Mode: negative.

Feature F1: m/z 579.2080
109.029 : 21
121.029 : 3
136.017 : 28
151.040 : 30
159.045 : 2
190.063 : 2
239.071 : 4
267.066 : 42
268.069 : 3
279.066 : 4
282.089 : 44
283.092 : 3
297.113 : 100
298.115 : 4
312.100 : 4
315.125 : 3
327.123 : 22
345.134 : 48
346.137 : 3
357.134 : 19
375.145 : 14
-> Likely formula C28H36O13 ([M-H]-, ion C28H35O13-). CE 27.5.

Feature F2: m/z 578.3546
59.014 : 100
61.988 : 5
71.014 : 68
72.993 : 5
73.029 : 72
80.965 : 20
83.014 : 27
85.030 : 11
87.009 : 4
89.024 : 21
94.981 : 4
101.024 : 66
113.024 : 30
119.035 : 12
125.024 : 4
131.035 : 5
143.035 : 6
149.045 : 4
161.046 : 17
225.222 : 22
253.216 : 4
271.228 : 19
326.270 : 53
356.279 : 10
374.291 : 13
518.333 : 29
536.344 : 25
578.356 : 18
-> Ion formula probably C28H52NO11-. Confidence 0.83. CE 27.5.
Annotated peaks: 59.014: C2H3O2-; 71.014: C3H3O2-; 72.993: C2HO3-; 73.029: C3H5O2-; 83.014: C4H3O2-; 85.030: C4H5O2-; 89.024: C3H5O3-; 101.024: C4H5O3-; 113.024: C5H5O3-; 119.035: C4H7O4-; 125.024: C6H5O3-; 131.035: C5H7O4-; 143.035: C6H7O4-; 161.046: C6H9O5-; 225.222: C15H29O-; 271.228: C16H31O3-; 326.270: C19H36NO3-; 374.291: C20H40NO5-; 518.333: C26H48NO9-; 536.344: C26H50NO10-; 578.356: precursor

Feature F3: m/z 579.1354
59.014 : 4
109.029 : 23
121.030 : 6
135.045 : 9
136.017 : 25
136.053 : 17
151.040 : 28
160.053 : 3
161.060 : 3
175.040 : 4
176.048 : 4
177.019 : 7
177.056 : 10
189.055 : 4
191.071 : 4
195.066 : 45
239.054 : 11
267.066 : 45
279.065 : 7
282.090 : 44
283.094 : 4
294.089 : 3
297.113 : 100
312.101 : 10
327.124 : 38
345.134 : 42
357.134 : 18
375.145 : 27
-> Ion formula probably C26H27O15-. Confidence 0.61. CE 27.5.
Annotated peaks: 109.029: C6H5O2-; 121.030: C7H5O2-; 135.045: C8H7O2-; 136.017: C7H4O3-•; 136.053: C8H8O2-•; 151.040: C8H7O3-; 177.019: C9H5O4-; 177.056: C10H9O3-; 191.071: C11H11O3-; 195.066: C10H11O4-; 282.090: C17H14O4-•; 312.101: C18H16O5-•; 345.134: C19H21O6-; 375.145: C20H23O7-

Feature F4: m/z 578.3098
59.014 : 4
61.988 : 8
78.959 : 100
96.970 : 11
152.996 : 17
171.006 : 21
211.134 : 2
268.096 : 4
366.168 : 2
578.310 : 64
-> Likely formula C27H50NO10P ([M-H]-, ion C27H49NO10P-). Confidence 0.89. CE 27.5.
Annotated peaks: 59.014: C2H3O2-; 78.959: O3P-; 96.970: H2O4P-; 152.996: C3H6O5P-; 171.006: C3H8O6P-; 578.310: precursor

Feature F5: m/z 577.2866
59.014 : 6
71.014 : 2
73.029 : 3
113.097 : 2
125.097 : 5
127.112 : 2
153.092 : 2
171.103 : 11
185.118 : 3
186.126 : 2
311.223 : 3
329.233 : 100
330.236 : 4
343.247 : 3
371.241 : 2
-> Ion formula probably C27H45O13-. Confidence 0.67. CE 27.5.
Annotated peaks: 59.014: C2H3O2-; 125.097: C8H13O-; 171.103: C9H15O3-; 329.233: C18H33O5-

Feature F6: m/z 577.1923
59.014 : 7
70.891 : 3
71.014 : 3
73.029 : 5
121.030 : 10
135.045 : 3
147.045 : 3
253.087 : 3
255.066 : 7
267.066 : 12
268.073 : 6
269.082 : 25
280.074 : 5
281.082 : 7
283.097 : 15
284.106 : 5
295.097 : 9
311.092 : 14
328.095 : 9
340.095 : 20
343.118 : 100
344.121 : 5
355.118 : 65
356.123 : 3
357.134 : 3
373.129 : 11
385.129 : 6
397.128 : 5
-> Likely formula C28H34O13 ([M-H]-, ion C28H33O13-). CE 27.5.

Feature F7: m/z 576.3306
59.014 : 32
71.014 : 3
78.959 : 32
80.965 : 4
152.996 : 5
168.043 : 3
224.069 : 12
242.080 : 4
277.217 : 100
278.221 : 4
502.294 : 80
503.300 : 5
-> Likely formula C26H48NO7P ([M+CH3COO]-, ion C28H51NO9P-). Class: Glycerophospholipids. Confidence 0.85. CE 27.5.
Annotated peaks: 59.014: C2H3O2-; 78.959: O3P-; 152.996: C3H6O5P-; 224.069: C7H15NO5P-; 242.080: C7H17NO6P-; 277.217: C18H29O2-; 502.294: C25H45NO7P-

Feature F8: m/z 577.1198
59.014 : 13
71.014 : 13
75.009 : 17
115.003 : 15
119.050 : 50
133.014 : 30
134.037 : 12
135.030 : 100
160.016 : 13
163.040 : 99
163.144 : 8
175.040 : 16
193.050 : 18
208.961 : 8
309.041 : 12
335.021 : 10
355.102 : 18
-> Ion formula probably C26H25O15-. Confidence 0.80. CE 27.5.
Annotated peaks: 59.014: C2H3O2-; 71.014: C3H3O2-; 75.009: C2H3O3-; 115.003: C4H3O4-; 119.050: C8H7O-; 133.014: C4H5O5-; 134.037: C8H6O2-•; 135.030: C4H7O5-; 163.040: C9H7O3-; 175.040: C10H7O3-; 309.041: C17H9O6-

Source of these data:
Organism listed for the study: Adiantum capillus-veneris
Acquired on: Q Exactive
Dataset: Reference metabolome of Adiantum capillus-veneris, several tissues, redundant spectra removed
